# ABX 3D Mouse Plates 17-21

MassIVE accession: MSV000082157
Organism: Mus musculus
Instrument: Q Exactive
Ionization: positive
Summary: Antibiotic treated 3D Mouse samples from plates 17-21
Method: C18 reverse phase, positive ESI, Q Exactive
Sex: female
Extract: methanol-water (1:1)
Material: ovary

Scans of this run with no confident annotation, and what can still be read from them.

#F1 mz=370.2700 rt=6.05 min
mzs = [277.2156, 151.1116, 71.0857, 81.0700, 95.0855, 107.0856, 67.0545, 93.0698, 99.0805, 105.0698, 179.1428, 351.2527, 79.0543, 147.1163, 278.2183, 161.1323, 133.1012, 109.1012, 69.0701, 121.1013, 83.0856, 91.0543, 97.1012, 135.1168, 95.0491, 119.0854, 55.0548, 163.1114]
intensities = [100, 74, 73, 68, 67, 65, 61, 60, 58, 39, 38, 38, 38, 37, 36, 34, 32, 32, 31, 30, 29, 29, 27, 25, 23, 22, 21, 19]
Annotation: Fragments with one fitting formula: 163.1114 C11H15O+, 161.1323 C12H17+, 151.1116 C10H15O+, 147.1163 C11H15+, 135.1168 C10H15+, 133.1012 C10H13+, 121.1013 C9H13+, 119.0854 C9H11+, 109.1012 C8H13+, 107.0856 C8H11+, 105.0698 C8H9+, 99.0805 C6H11O+, 97.1012 C7H13+, 95.0855 C7H11+, 95.0491 C6H7O+, 93.0698 C7H9+, 91.0543 C7H7+, 83.0856 C6H11+, 81.0700 C6H9+, 79.0543 C6H7+, 71.0857 C5H11+, 69.0701 C5H9+, 67.0545 C5H7+. Commonly read as 91.0543 (benzyl or tropylium), though other structures fit. Candidate ion formulas, none certain: C19H36N3O4+ (score 0.27, explains 91%).

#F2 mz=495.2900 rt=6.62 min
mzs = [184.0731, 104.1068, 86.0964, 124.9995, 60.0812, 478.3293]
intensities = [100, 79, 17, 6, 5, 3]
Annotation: Fragments with one fitting formula: 104.1068 C5H14NO+, 86.0964 C5H12N+. Commonly read as 104.1068 (choline), though other structures fit.

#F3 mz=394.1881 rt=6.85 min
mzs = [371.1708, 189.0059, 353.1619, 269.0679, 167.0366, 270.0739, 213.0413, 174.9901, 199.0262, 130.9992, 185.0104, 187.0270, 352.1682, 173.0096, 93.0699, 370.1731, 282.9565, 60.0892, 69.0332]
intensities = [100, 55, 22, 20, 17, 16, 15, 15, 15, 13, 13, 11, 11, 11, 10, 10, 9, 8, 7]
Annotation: Fragments with one fitting formula: 93.0699 C7H9+, 69.0332 C4H5O+.

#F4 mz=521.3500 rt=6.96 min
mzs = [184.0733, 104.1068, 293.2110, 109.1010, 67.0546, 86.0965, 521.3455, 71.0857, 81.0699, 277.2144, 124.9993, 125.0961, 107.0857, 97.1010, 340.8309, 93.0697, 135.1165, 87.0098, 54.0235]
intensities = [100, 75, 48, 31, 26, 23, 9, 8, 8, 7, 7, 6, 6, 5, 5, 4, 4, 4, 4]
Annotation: Fragments with one fitting formula: 125.0961 C8H13O+, 109.1010 C8H13+, 107.0857 C8H11+, 104.1068 C5H14NO+, 86.0965 C5H12N+, 81.0699 C6H9+, 71.0857 C5H11+, 67.0546 C5H7+. Commonly read as 104.1068 (choline), though other structures fit.

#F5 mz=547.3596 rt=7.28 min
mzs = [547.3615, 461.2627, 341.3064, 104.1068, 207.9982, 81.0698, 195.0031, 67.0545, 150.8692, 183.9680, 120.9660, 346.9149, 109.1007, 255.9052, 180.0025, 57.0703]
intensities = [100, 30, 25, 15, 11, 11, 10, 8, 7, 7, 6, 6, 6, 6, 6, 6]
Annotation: Tentative composition C27H56KO8+. Another ion of the same compound would help confirm this.

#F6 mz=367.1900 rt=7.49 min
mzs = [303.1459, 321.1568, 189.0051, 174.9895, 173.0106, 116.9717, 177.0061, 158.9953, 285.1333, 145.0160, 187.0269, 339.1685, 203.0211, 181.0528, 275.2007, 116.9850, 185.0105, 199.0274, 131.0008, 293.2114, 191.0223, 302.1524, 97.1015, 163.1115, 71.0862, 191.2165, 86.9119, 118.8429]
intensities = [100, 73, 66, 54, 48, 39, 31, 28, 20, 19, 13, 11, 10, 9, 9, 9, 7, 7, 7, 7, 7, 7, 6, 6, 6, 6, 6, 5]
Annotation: Fragments with one fitting formula: 163.1115 C11H15O+, 97.1015 C7H13+.

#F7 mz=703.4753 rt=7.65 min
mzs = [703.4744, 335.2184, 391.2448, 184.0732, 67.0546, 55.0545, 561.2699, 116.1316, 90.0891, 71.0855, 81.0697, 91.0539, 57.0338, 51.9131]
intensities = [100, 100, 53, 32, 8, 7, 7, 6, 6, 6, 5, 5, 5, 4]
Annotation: Fragments with one fitting formula: 81.0697 C6H9+, 71.0855 C5H11+, 67.0546 C5H7+, 55.0545 C4H7+. Candidate ion formulas, none certain: C39H68NaO9+ (score 0.22, explains 80%).
